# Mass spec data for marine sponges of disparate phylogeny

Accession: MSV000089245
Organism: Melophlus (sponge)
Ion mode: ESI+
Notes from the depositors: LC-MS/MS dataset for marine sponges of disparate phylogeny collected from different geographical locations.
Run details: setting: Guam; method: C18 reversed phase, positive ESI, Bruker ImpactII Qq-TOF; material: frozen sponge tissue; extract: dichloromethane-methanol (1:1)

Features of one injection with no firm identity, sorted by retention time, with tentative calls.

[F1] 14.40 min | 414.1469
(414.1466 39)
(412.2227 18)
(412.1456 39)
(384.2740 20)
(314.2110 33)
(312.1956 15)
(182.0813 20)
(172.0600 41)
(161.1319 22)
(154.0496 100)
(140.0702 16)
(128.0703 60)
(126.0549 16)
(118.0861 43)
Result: Low-mass fragments fit 118.0861 C5H12NO2+. No formula scored well. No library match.

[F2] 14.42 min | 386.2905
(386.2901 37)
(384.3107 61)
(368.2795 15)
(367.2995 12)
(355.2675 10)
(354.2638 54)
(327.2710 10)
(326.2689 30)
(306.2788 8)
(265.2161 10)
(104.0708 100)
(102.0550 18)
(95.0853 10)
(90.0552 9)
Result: Ion C21H40NO5+, likely [M+H]+ of C21H39NO5; structure open.
Peaks: 90.0552 = C3H8NO2+ | 95.0853 = C7H11+ | 102.0550 = C4H8NO2+ | 104.0708 = C4H10NO2+ | 265.2161 = C17H29O2+ | 306.2788 = C20H36NO+ | 326.2689 = C19H36NO3+ | 354.2638 = C20H36NO4+ | 368.2795 = C21H38NO4+ | 386.2901 = C21H40NO5+ (precursor)

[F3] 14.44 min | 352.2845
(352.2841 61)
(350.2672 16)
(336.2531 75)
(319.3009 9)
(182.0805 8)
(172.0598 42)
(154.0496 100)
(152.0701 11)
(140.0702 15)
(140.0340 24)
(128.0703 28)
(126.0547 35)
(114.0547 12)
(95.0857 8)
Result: Ion C21H38NO3+, likely [M+H]+ of C21H37NO3; structure open.
Peaks: 95.0857 = C7H11+ | 114.0547 = C5H8NO2+ | 128.0703 = C6H10NO2+ | 140.0340 = C6H6NO3+ | 140.0702 = C7H10NO2+ | 152.0701 = C8H10NO2+ | 154.0496 = C7H8NO3+ | 182.0805 = C9H12NO3+ | 336.2531 = C20H34NO3+ | 352.2841 = C21H38NO3+ (precursor)
Candidates for C21H37NO3 [M+H]+, with the chance of each: CC(C)CCC(C)CCCCCCCCC(O)=C1C(=O)CN(C)C1=O 0.06 | melophlin Q, CC(C)CCCCCCCCCCCC(O)=C1C(=O)C(C)N(C)C1=O 0.05 | CC(C)CCCCCCCCCCCCC(O)=C1C(=O)CN(C)C1=O 0.04 | CCC(C)CCCCCCCCCCCC(O)=C1C(=O)CN(C)C1=O 0.03 | not listed 0.82

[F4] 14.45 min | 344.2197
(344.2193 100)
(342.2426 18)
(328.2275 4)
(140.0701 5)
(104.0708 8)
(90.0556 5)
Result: The ion is C19H31NNaO3+. Another ion of the same compound would help confirm this.

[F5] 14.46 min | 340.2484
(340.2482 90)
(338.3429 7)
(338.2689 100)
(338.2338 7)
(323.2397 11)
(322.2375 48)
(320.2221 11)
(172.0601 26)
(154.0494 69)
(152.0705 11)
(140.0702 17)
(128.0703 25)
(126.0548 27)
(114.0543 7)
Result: Ion C19H34NO4+, likely [M+H]+ of C19H33NO4; structure open.
Peaks: 114.0543 = C5H8NO2+ | 128.0703 = C6H10NO2+ | 140.0702 = C7H10NO2+ | 152.0705 = C8H10NO2+ | 154.0494 = C7H8NO3+ | 172.0601 = C7H10NO4+ | 322.2375 = C19H32NO3+ | 340.2482 = C19H34NO4+ (precursor)

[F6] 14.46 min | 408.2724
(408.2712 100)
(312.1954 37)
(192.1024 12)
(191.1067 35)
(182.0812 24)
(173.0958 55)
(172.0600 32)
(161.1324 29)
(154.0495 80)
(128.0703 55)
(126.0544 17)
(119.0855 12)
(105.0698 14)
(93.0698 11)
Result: Ion C21H39NNaO5+, likely [M+Na]+ of C21H39NO5; structure open. Another ion of the same compound would help confirm this.
Peaks: 93.0698 = C7H9+ | 105.0698 = C8H9+ | 119.0855 = C9H11+ | 128.0703 = C6H10NO2+ | 154.0495 = C7H8NO3+ | 161.1324 = C12H17+ | 172.0600 = C7H10NO4+ | 173.0958 = C12H13O+ | 182.0812 = C9H12NO3+ | 191.1067 = C12H15O2+ | 192.1024 = C11H14NO2+ | 408.2712 = C21H39NNaO5+ (precursor)

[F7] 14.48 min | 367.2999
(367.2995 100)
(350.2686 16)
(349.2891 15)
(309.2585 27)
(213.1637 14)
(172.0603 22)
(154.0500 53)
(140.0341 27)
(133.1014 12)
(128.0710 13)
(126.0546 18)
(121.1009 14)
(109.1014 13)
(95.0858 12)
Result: The ion is C26H39O+. Another ion of the same compound would help confirm this.
Peaks: 95.0858 = C7H11+ | 109.1014 = C8H13+ | 121.1009 = C9H13+ | 133.1014 = C10H13+ | 213.1637 = C16H21+ | 309.2585 = C23H33+ | 349.2891 = C26H37+ | 367.2995 = C26H39O+ (precursor)

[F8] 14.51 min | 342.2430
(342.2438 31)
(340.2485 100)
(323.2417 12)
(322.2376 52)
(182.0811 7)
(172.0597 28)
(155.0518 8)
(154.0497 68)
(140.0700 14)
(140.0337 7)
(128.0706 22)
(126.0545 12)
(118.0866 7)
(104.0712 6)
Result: The ion is C22H32NO2+. Another ion of the same compound would help confirm this. Some main peaks are unassigned, so the spectrum may be mixed.
